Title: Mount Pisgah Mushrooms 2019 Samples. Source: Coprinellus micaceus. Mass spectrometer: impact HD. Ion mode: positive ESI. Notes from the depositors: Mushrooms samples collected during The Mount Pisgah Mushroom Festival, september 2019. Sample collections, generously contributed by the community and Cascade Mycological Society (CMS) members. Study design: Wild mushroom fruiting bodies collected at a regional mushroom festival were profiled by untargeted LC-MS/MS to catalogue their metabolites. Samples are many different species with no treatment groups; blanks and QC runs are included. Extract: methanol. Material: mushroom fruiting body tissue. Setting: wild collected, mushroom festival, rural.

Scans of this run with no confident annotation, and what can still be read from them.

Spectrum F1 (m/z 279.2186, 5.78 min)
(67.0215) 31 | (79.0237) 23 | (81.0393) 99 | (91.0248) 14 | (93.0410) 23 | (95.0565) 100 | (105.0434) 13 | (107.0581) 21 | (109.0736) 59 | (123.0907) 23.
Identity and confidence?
Not annotated.

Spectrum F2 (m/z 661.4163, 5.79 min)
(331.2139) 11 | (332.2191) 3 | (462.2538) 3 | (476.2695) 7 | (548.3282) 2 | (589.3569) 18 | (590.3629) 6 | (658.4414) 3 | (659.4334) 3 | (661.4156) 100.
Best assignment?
Ion formula C33H58N4NaO8+; adduct and structure open. Likely class: Peptidomimetics. This scan alone may not settle the call. (p = 0.91).
Peak assignments: m/z 548.3282 C27H47N3NaO7+ loss of C6H11NO | m/z 661.4156 precursor

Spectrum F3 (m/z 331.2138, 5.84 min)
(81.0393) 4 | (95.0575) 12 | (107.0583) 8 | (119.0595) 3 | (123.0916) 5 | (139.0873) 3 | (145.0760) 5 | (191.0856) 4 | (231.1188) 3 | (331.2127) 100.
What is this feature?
Low-mass fragments fit 145.0760 C9H9N2+, 139.0873 C7H11N2O+, 123.0916 C7H11N2+, 119.0595 C7H7N2+.

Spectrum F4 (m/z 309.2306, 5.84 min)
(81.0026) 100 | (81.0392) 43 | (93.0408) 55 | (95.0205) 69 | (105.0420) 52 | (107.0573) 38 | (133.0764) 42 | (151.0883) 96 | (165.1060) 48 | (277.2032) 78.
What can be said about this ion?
Losses from the precursor: CH4O to 277.2032. Low-mass fragments fit 133.0764 C8H9N2+.

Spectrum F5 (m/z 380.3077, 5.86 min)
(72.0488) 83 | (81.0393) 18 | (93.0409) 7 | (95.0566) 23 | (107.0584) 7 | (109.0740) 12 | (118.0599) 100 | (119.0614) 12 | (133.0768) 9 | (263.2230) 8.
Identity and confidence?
Unassigned.

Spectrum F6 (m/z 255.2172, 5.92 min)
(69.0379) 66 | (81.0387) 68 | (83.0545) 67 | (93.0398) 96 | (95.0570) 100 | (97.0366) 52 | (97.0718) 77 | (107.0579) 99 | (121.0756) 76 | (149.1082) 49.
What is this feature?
No annotation.

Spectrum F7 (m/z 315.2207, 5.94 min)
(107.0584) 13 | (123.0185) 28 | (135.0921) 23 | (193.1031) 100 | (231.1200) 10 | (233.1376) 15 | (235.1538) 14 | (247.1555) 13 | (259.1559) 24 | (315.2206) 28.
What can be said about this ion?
Unassigned.

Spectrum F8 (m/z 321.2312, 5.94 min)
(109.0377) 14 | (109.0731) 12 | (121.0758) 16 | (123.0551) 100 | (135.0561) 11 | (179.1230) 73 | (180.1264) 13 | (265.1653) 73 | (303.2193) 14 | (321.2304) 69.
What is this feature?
Losses from the precursor: H2O to 303.2193. Low-mass fragments fit 121.0758 C7H9N2+.

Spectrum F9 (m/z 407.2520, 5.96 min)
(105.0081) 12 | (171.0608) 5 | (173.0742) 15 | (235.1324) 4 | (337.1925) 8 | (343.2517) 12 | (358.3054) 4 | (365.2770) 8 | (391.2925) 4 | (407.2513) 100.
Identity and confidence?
Unknown.

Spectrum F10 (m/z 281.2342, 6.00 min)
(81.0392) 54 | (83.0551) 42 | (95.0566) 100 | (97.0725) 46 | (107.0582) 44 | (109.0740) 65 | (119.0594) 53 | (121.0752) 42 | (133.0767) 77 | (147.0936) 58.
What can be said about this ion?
Low-mass fragments fit 121.0752 C7H9N2+.

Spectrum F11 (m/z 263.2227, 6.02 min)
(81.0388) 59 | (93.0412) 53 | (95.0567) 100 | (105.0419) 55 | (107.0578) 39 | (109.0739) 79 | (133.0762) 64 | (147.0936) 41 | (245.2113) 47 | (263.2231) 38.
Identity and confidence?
Tentative composition C14H31O4+. Possibly formed in the source. Much of the strong signal is not assigned to this ion.

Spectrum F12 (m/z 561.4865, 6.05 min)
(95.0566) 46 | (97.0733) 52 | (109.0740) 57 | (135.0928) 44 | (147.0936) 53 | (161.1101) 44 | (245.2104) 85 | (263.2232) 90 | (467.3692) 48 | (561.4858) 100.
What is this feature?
Unassigned.

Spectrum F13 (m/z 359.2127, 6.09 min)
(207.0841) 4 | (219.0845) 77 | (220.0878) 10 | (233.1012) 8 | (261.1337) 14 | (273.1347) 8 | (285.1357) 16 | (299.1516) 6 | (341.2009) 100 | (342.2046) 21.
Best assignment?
Tentative composition C24H27N2O+. Much of the strong signal is not assigned to this ion.

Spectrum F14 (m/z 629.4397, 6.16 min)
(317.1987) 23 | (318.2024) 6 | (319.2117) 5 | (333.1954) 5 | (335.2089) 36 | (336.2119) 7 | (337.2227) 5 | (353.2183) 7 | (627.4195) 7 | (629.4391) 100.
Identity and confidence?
Ranked ion formulas (unconfirmed): C33H61N2O9+ (score 0.61, explains 78%). If right, neutral C33H60N2O9, [M+H]+. If C33H61N2O9+: fragments: 353.2183 C16H33O8+, 337.2227 C16H33O7+, 333.1954 C22H25N2O+, 319.2117 C16H31O6+.

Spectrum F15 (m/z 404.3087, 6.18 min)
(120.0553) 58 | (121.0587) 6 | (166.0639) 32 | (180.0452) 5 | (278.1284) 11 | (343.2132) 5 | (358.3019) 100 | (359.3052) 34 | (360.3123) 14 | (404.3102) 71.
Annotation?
Losses from the precursor: CH2O2 to 358.3019. Low-mass fragments fit 120.0553 C6H6N3+.
